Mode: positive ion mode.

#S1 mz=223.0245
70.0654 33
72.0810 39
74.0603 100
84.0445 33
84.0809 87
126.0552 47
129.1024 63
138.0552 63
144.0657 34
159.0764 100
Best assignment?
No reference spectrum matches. No formula scored well. Fragments with one fitting formula: 144.0657 C6H10NO3+, 74.0603 C3H8NO+. It comes off at 0.2 min.

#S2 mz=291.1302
70.0654 54 C4H8N+
74.0603 36 C3H8NO+
84.0809 47 C5H10N+
88.0393 27 C3H6NO2+
110.0714 100 C5H8N3+ loss of C5H11NO6
126.0915 29 C7H12NO+ loss of C3H7N3O5
132.0810 41 C9H10N+ loss of CH9N3O6
156.0768 41 C6H10N3O2+ loss of C4H9NO4
159.0917 50
170.0601 54
Annotation?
Tentative composition C10H19N4O6+. Estimated probability 0.84. It comes off at 0.3 min.
Ranked candidates for C10H18N4O6 [M+H]+: Argininosuccinic acid, N=C(NCCCC(N)C(=O)O)NC(CC(=O)O)C(=O)O, p=36% | Thr-Gly-Asn, CC(O)C(N)C(=O)NCC(=O)NC(CC(N)=O)C(=O)O, p=4% | other, p=60%

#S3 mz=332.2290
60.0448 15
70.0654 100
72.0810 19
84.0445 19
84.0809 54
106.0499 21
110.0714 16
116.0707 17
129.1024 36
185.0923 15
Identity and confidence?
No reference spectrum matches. Tentative formulas, best first: C14H30N5O4+ 0.36. Fragments with one fitting formula: 129.1024 C6H13N2O+, 116.0707 C5H10NO2+, 110.0714 C5H8N3+, 106.0499 C3H8NO3+, 84.0809 C5H10N+, 84.0445 C4H6NO+, 72.0810 C4H10N+, 70.0654 C4H8N+, 60.0448 C2H6NO+. Possible markers: 110.0714 (histidine immonium), 84.0809 (lysine or pipecolate immonium), 84.0445 (glutamate or glutamine fragment). It comes off at 0.3 min.

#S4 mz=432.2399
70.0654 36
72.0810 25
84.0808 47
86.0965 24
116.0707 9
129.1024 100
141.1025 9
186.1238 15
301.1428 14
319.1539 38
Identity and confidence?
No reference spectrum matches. No formula scored well. Fragments with one fitting formula: 141.1025 C7H13N2O+, 129.1024 C6H13N2O+, 116.0707 C5H10NO2+, 86.0965 C5H12N+, 84.0808 C5H10N+, 72.0810 C4H10N+, 70.0654 C4H8N+. Possible markers: 86.0965 (leucine or isoleucine immonium), 84.0808 (lysine or pipecolate immonium), 70.0654 (proline immonium). It comes off at 0.4 min.

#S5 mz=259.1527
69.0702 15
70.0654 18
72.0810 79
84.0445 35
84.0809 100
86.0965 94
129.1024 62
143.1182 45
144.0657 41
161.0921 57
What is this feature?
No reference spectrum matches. No formula scored well. Fragments with one fitting formula: 143.1182 C7H15N2O+, 129.1024 C6H13N2O+, 86.0965 C5H12N+, 84.0809 C5H10N+, 84.0445 C4H6NO+, 72.0810 C4H10N+, 70.0654 C4H8N+, 69.0702 C5H9+. Possible markers: 86.0965 (leucine or isoleucine immonium), 84.0809 (lysine or pipecolate immonium), 84.0445 (glutamate or glutamine fragment). It comes off at 0.5 min.

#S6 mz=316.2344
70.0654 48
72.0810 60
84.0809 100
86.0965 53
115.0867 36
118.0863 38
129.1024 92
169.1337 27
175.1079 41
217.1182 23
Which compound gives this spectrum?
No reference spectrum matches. Tentative formulas, best first: C14H30N5O3+ 0.31. Fragments with one fitting formula: 169.1337 C9H17N2O+, 129.1024 C6H13N2O+, 115.0867 C5H11N2O+, 86.0965 C5H12N+, 84.0809 C5H10N+, 72.0810 C4H10N+, 70.0654 C4H8N+. Possible markers: 86.0965 (leucine or isoleucine immonium), 84.0809 (lysine or pipecolate immonium), 70.0654 (proline immonium). It comes off at 0.5 min.

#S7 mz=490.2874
70.0654 38 C4H8N+
72.0810 18 C4H10N+
74.0602 12 C3H8NO+
84.0444 15 C4H6NO+
84.0808 50 C5H10N+
86.0965 26 C5H12N+
101.0711 9 C4H9N2O+
129.1024 100 C6H13N2O+
201.1237 10 C9H17N2O3+
240.1342 20 C11H18N3O3+
Best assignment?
Likely formula C21H39N5O8 ([M+H]+, ion C21H40N5O8+). Estimated probability 0.83. It comes off at 0.5 min.

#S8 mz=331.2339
70.0654 48 C4H8N+
72.0810 36 C4H10N+
84.0808 85 C5H10N+
86.0965 41 C5H12N+
116.0707 15 C5H10NO2+
129.1024 100 C6H13N2O+
152.0319 19
170.0426 22
204.0630 17
331.2337 17 C15H31N4O4+ precursor
Annotation?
Tentative composition C15H31N4O4+. Estimated probability 0.57. It comes off at 0.5 min.

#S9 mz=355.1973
70.0654 100 C4H8N+
116.0707 47 C5H10NO2+
120.0809 31 C8H10N+
129.1024 24 C6H13N2O+
141.1024 60 C7H13N2O+
169.0972 75 C8H13N2O2+ loss of C8H14N2O3
173.0923 15 C7H13N2O3+ loss of C9H14N2O2
187.1079 26 C8H15N2O3+ loss of C8H12N2O2
240.1341 35 C11H18N3O3+ loss of C5H9NO2
355.1974 14 C16H27N4O5+ precursor
What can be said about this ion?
Likely CC(N)C(=O)N1CCCC1C(=O)NC(C)C(=O)N1CCCC1C(=O)O or a close isomer (C16H26N4O5, [M+H]+). Likely class: Polypeptides. Estimated probability 0.74. It comes off at 0.5 min.
Ranked candidates for C16H26N4O5 [M+H]+: CC(N)C(=O)N1CCCC1C(=O)NC(C)C(=O)N1CCCC1C(=O)O, p=74% | other, p=26%

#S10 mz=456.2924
70.0654 100 C4H8N+
112.0869 12 C5H10N3+
127.0867 78 C6H11N2O+
155.0815 53 C7H11N2O2+
157.1084 21 C6H13N4O+
187.1080 22 C8H15N2O3+
225.1709 32 C11H21N4O+
252.1340 16 C12H18N3O3+
323.2077 12 C16H27N4O3+ loss of C4H11N3O2
456.2926 38 C20H38N7O5+ precursor
What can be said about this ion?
Likely formula C20H37N7O5 ([M+H]+, ion C20H38N7O5+). Likely class: Polypeptides. Estimated probability 0.90. It comes off at 0.6 min.
Ranked candidates for C20H37N7O5 [M+H]+: CCC(C)C(NC(=O)C(N)CCCNC(=N)N)C(=O)N1CCCC1C(=O)NC(C)C(=O)O (in silico), p=10% | CC(C)CC(NC(=O)C(N)CCCNC(=N)N)C(=O)N1CCCC1C(=O)NC(C)C(=O)O (in silico), p=3% | other, p=87%

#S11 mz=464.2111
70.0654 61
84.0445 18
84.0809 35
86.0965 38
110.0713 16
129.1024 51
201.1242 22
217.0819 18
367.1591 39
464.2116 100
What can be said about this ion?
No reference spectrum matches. No formula scored well. Fragments with one fitting formula: 129.1024 C6H13N2O+, 110.0713 C5H8N3+, 86.0965 C5H12N+, 84.0809 C5H10N+, 84.0445 C4H6NO+, 70.0654 C4H8N+. Possible markers: 110.0713 (histidine immonium), 86.0965 (leucine or isoleucine immonium), 84.0809 (lysine or pipecolate immonium). It comes off at 0.6 min.

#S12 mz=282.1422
55.0547 6 C4H7+
72.0810 100 C4H10N+
73.0844 7
110.0714 7 C5H8N3+ loss of C6H13NaO4
136.0760 23 C8H10NO+ loss of C3H11N2NaO3
151.0479 23 C5H8N2NaO2+ loss of C6H13NO2
152.0319 19 C5H7NNaO3+ loss of C6H14N2O
169.0584 45 C5H10N2NaO3+ loss of C6H11NO
182.0815 14 C9H12NO3+ loss of C2H9N2NaO
282.1423 95 C11H21N3NaO4+ precursor
Annotation?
Tentative composition C11H21N3NaO4+. Estimated probability 0.59. It comes off at 0.6 min.

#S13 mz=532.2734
70.0654 26 C4H8N+
72.0810 47 C4H10N+
86.0965 100 C5H12N+
110.0714 16 C5H8N3+
115.0867 22 C5H11N2O+
129.1023 22 C6H13N2O+
143.1181 34 C7H15N2O+
159.0762 36 C6H11N2O3+
171.1129 16 C8H15N2O2+
176.1031 17 C6H14N3O3+
Best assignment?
Likely formula C21H37N7O9 ([M+H]+, ion C21H38N7O9+). Likely class: Polypeptides. A better scan would help confirm this. Estimated probability 0.87. It comes off at 0.7 min.

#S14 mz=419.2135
70.0654 18 C4H8N+
72.0810 16 C4H10N+
84.0808 9 C5H10N+
86.0965 100 C5H12N+
87.0998 7
129.1024 12 C6H13N2O+
157.1335 9 C8H17N2O+
187.0719 7 C7H11N2O4+
201.1236 10 C9H17N2O3+
235.0923 8 C8H15N2O6+ loss of C9H16N2O2
What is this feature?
Likely formula C17H30N4O8 ([M+H]+, ion C17H31N4O8+). Estimated probability 0.77. It comes off at 0.7 min.

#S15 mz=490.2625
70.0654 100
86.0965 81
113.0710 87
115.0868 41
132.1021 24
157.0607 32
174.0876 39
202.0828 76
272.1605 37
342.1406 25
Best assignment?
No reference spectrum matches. No formula scored well. Fragments with one fitting formula: 174.0876 C6H12N3O3+, 157.0607 C6H9N2O3+, 132.1021 C6H14NO2+, 115.0868 C5H11N2O+, 113.0710 C5H9N2O+, 86.0965 C5H12N+, 70.0654 C4H8N+. Possible markers: 86.0965 (leucine or isoleucine immonium), 70.0654 (proline immonium). It comes off at 0.8 min.

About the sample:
Organism: Homo sapiens
Mass spectrometer: Q Exactive
Preparation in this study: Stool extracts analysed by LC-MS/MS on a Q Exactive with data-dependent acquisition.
Study design: The design supports comparisons over treatment time and between disease groups.
Run details: time: week 6; material: feces; clinical group: Crohn's disease
Dataset: Untargeted Metabolomics Samples UCSD
